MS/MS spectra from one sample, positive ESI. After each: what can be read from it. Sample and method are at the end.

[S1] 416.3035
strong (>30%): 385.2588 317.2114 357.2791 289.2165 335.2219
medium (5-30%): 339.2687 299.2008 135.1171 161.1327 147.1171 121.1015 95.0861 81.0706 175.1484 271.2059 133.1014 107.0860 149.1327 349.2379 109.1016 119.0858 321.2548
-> By mass alone: 161.1327 C12H17+, 149.1327 C11H17+, 147.1171 C11H15+, 135.1171 C10H15+, 133.1014 C10H13+, 121.1015 C9H13+, 119.0858 C9H11+, 109.1016 C8H13+, 107.0860 C8H11+, 95.0861 C7H11+, 81.0706 C6H9+. No confident formula. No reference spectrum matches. Elutes at 9.7 min.

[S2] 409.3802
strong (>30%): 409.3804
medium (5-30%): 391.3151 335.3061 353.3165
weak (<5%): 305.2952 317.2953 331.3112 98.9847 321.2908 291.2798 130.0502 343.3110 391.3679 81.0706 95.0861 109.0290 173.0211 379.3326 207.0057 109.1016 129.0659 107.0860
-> By mass alone: 130.0502 C5H8NO3+, 109.0290 C6H5O2+, 95.0861 C7H11+, 81.0706 C6H9+. No confident formula. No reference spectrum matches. Elutes at 9.5 min.

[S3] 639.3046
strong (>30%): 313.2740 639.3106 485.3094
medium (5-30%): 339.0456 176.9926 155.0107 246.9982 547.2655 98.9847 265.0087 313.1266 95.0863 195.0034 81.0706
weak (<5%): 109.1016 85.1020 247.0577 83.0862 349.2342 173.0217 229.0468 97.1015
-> By mass alone: 95.0863 C7H11+, 81.0706 C6H9+. No confident formula. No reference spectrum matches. Elutes at 9.1 min.

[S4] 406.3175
strong (>30%): 279.2322 [C18H31O2+] 297.2428 [C18H33O3+] 261.2216 [C18H29O+] 95.0862 [C7H11+]
medium (5-30%): 81.0706 [C6H9+] 109.1017 [C8H13+] 293.2477 [C19H33O2+] 311.2584 [C19H35O3+ loss of C2H9NO3] 243.2110 [C18H27+] 321.2428 [C20H33O3+ loss of CH11NO3] 123.1172 [C9H15+] 121.1016 [C9H13+] 135.1171 [C10H15+] 113.0966 [C7H13O+] 149.1328 [C11H17+] 133.1015 [C10H13+] 339.2536 [C20H35O4+ loss of CH9NO2] 147.1171 [C11H15+] 107.0861 [C8H11+] 161.1327 [C12H17+] 159.1170 [C12H15+] 93.0705 [C7H9+]
-> C21H44NO6+; most likely C21H40O6 as [M+NH4]+. No structure assigned. This ion alone may not settle the call. Elutes at 9.0 min.

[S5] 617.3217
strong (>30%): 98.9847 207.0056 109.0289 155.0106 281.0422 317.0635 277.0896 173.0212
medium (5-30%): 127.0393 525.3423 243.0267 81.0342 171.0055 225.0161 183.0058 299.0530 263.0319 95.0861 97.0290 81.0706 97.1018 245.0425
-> By mass alone: 127.0393 C6H7O3+, 109.0289 C6H5O2+, 97.1018 C7H13+, 97.0290 C5H5O2+, 95.0861 C7H11+, 81.0706 C6H9+, 81.0342 C5H5O+. Formula candidates: C29H50N2O10P+ (score 0.10, explains 100%). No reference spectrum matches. Elutes at 9.2 min.

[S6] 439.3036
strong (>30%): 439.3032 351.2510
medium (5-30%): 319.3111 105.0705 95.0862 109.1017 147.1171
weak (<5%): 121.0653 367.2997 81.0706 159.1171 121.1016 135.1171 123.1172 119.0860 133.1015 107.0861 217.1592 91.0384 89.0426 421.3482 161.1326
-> By mass alone: 161.1326 C12H17+, 159.1171 C12H15+, 147.1171 C11H15+, 135.1171 C10H15+, 133.1015 C10H13+, 123.1172 C9H15+, 121.1016 C9H13+, 121.0653 C8H9O+, 119.0860 C9H11+, 109.1017 C8H13+, 107.0861 C8H11+, 105.0705 C8H9+, 95.0862 C7H11+, 81.0706 C6H9+. No confident formula. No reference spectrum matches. Elutes at 9.7 min.

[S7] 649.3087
strong (>30%): 155.0107 [C3H8O5P+] 98.9848 [H4O4P+] 211.0369 [C6H12O6P+]
medium (5-30%): 234.9771 [C3H9O8P2+] 291.0033 [C6H13O9P2+] 229.0475 [C6H14O7P+] 173.0212 [C3H10O6P+] 216.9665 [C3H7O7P2+] 95.0861 [C7H11+] 309.0140 [C6H15O10P2+] 81.0706 [C6H9+]
weak (<5%): 109.1017 [C8H13+] 137.0001 [C3H6O4P+] 97.1018 463.3626 83.0863 121.1015 123.1172
-> Ion formula probably C27H55O13P2+. Elutes at 9.6 min.

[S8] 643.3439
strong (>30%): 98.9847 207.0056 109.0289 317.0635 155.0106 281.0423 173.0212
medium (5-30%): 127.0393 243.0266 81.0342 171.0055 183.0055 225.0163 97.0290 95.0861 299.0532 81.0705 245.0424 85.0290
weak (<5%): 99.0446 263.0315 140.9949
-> By mass alone: 127.0393 C6H7O3+, 109.0289 C6H5O2+, 97.0290 C5H5O2+, 95.0861 C7H11+, 85.0290 C4H5O2+, 81.0705 C6H9+, 81.0342 C5H5O+. Formula candidates: C34H52NaO10+ (score 0.11, explains 100%). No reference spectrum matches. Elutes at 9.4 min.

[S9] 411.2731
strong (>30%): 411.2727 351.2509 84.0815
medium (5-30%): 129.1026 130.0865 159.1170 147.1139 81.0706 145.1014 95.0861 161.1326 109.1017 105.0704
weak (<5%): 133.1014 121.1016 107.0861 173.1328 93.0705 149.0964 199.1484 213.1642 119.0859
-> By mass alone: 173.1328 C13H17+, 161.1326 C12H17+, 159.1170 C12H15+, 149.0964 C10H13O+, 145.1014 C11H13+, 133.1014 C10H13+, 130.0865 C6H12NO2+, 129.1026 C6H13N2O+, 121.1016 C9H13+, 109.1017 C8H13+, 107.0861 C8H11+, 105.0704 C8H9+, 95.0861 C7H11+, 93.0705 C7H9+, 84.0815 C5H10N+, 81.0706 C6H9+. No confident formula. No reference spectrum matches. Elutes at 9.1 min.

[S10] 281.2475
strong (>30%): 249.1852 121.1016 [C9H13+] 81.0706 [C6H9+] 95.0862 [C7H11+] 133.1015 [C10H13+] 193.1227 109.0290 83.0863 [C6H11+] 97.1018 [C7H13+] 107.0860 [C8H11+] 109.1017 [C8H13+] 135.1172 [C10H15+] 93.0705 [C7H9+] 151.1122 [C10H15O+] 147.1171 [C11H15+] 137.0963 [C9H13O+] 119.0860 [C9H11+] 245.2267 [C18H29+ loss of 2 H2O] 207.0057 231.1746
medium (5-30%): 263.2375 [C18H31O+ loss of H2O] 105.0703 [C8H9+]
-> Composition C18H33O2+; not identified further. Elutes at 9.0 min.

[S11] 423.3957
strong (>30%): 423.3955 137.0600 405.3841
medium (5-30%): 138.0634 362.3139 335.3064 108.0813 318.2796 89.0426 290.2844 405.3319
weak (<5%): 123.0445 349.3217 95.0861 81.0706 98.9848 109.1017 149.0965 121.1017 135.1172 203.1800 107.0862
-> By mass alone: 123.0445 C7H7O2+, 108.0813 C7H10N+, 95.0861 C7H11+, 81.0706 C6H9+. No confident formula. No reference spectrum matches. Elutes at 9.7 min.

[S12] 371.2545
strong (>30%): 371.2580 [C22H36NaO3+ precursor] 261.1852 [C17H25O2+] 293.2113 [C18H29O3+ loss of C4H7Na] 235.1695 [C15H23O2+] 275.2010 [C18H27O2+ loss of C4H9NaO]
medium (5-30%): 95.0862 [C7H11+] 149.0964 [C10H13O+] 81.0706 [C6H9+] 243.1747 [C17H23O+] 121.1016 [C9H13+] 225.1640 133.1015 [C10H13+] 145.1014 [C11H13+] 135.1171 [C10H15+] 159.1170 [C12H15+] 93.0705 [C7H9+] 119.0859 [C9H11+] 147.1170 [C11H15+] 109.1017 [C8H13+] 107.0861 [C8H11+] 163.1119 [C11H15O+] 161.0964 [C11H13O+]
-> Ion formula probably C22H36NaO3+. Elutes at 9.2 min.

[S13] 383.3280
strong (>30%): 365.3170 [C22H41N2O2+ loss of H2O] 294.2795 [C19H36NO+ loss of C3H7NO2] 120.0660 [C4H10NO3+] 366.3160 322.2744 [C20H36NO2+ loss of C2H7NO] 102.0555 [C4H8NO2+]
medium (5-30%): 159.1131 [C7H15N2O2+] 121.0695 144.0810 [C10H10N+] 354.3157 141.1024 [C7H13N2O+] 323.3508 95.0861 [C7H11+] 81.0706 [C6H9+] 103.0589 116.0711 [C5H10NO2+]
weak (<5%): 109.1017 [C8H13+] 170.0968 75.0641 121.1017 93.0706 107.0861
-> Ion formula probably C22H43N2O3+. This spectrum alone may not be enough to confirm it. Elutes at 9.7 min.

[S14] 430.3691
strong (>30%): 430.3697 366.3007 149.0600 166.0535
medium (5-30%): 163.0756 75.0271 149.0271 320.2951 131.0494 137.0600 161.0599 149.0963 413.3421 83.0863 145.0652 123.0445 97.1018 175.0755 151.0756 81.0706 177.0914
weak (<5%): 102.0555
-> Losses from the precursor: NH3 to 413.3421. By mass alone: 123.0445 C7H7O2+, 102.0555 C4H8NO2+, 97.1018 C7H13+, 83.0863 C6H11+, 81.0706 C6H9+. No confident formula. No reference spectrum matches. Elutes at 9.7 min.

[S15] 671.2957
strong (>30%): 671.2956 [C27H54NaO13P2+ precursor] 176.9927 [C3H7NaO5P+] 251.0296 [C6H13NaO7P+] 256.9592 [C3H8NaO8P2+] 330.9960
medium (5-30%): 312.9852 [C6H12NaO9P2+] 269.0400 517.2911 [C24H47NaO8P+] 195.0033 [C3H9NaO6P+] 405.0331 [C9H20NaO12P2+] 425.2435 [C21H39NaO5P+] 349.0067 579.2478 220.0373 238.9485 [C3H6NaO7P2+] 81.0706 [C6H9+] 95.0862 [C7H11+]
weak (<5%): 343.2219 233.0194 [C6H11NaO6P+] 274.9693 [C3H10NaO9P2+] 125.0964 [C8H13O+] 107.0860 [C8H11+]
-> C27H54NaO13P2+; most likely C27H54O13P2 as [M+Na]+. No structure assigned. Class: Glycerophospholipids. Elutes at 9.5 min.

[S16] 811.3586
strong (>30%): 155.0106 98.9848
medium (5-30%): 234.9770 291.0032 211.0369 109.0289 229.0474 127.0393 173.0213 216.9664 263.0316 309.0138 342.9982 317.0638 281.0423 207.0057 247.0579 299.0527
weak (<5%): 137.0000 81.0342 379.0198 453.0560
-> By mass alone: 127.0393 C6H7O3+, 109.0289 C6H5O2+. No confident formula. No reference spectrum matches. Elutes at 9.7 min.

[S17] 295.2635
strong (>30%): 245.2265 [C18H29+ loss of CH6O2] 263.2370 [C18H31O+ loss of CH4O] 95.0861 [C7H11+] 81.0705 [C6H9+] 97.1017 [C7H13+] 83.0862 [C6H11+] 109.1016 [C8H13+] 133.1014 [C10H13+] 121.1015 [C9H13+] 147.1169 [C11H15+] 161.1326 [C12H17+] 149.1326 [C11H17+] 135.1170 [C10H15+]
medium (5-30%): 111.1172 [C8H15+] 119.0858 [C9H11+] 107.0860 [C8H11+] 93.0704 [C7H9+] 123.1171 [C9H15+] 175.1483 163.1482 [C12H19+] 105.0703 [C8H9+] 189.1639
-> C19H35O2+; most likely C19H34O2 as [M+H]+. No structure assigned. Class: Fatty Acyls. Elutes at 9.2 min.

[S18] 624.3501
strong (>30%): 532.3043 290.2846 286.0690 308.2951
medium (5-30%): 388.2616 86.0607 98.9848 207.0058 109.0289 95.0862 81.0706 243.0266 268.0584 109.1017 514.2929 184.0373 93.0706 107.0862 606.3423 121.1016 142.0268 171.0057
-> Formula candidates: C29H55NO11P+ (score 0.62, explains 100%); C27H56NNaO11P+ (score 0.11, explains 100%); C34H51NNaO8+ (score 0.08, explains 100%). The first would be C29H54NO11P as [M+H]+. Assuming C29H55NO11P+: peaks explained: 606.3423 C29H53NO10P+, 532.3043 C26H47NO8P+, 514.2929 C26H45NO7P+, 388.2616 C20H39NO4P+, 308.2951 C20H38NO+, 290.2846 C20H36N+, 286.0690 C8H17NO8P+, 268.0584 C8H15NO7P+, 243.0266 C6H12O8P+, 207.0058 C6H8O6P+, 184.0373 C4H11NO5P+, 171.0057 C3H8O6P+, 142.0268 C2H9NO4P+, 121.1016 C9H13+, 109.1017 C8H13+, 109.0289 C6H5O2+, 107.0862 C8H11+, 98.9848 H4O4P+, 95.0862 C7H11+, 93.0706 C7H9+, 86.0607 C4H8NO+, 81.0706 C6H9+. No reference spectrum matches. Elutes at 9.0 min.

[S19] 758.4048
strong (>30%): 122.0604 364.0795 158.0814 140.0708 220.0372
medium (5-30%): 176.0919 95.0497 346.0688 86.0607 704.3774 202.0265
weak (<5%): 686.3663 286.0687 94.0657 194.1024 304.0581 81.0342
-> By mass alone: 122.0604 C7H8NO+, 95.0497 C6H7O+, 86.0607 C4H8NO+. No confident formula. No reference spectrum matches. Elutes at 9.3 min.

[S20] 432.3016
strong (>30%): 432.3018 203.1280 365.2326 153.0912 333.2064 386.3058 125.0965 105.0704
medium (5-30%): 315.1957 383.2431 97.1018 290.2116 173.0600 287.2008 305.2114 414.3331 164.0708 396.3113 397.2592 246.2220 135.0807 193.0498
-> By mass alone: 135.0807 C9H11O+, 125.0965 C8H13O+, 105.0704 C8H9+, 97.1018 C7H13+. No confident formula. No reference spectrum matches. Elutes at 9.1 min.

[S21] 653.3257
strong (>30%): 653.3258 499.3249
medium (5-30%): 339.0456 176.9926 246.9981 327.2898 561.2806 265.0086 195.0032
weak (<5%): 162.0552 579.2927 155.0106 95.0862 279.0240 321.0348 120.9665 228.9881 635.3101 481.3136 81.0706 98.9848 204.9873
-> By mass alone: 95.0862 C7H11+, 81.0706 C6H9+. No confident formula. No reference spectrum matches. Elutes at 9.5 min.

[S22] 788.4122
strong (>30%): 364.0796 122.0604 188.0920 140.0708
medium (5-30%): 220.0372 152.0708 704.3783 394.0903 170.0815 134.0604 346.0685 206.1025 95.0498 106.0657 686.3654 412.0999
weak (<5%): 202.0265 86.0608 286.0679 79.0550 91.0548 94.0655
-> By mass alone: 122.0604 C7H8NO+, 106.0657 C7H8N+, 95.0498 C6H7O+. No confident formula. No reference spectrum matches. Elutes at 9.3 min.

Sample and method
Species: Mus musculus
Acquired on: Q Exactive
Study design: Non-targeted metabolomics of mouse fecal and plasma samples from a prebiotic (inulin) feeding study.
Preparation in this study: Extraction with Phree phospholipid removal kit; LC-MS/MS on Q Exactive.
Material: feces
Treatment: inulin prebiotic
Extract: Phree phospholipid removal kit
Study: Plasma and Fecal Samples
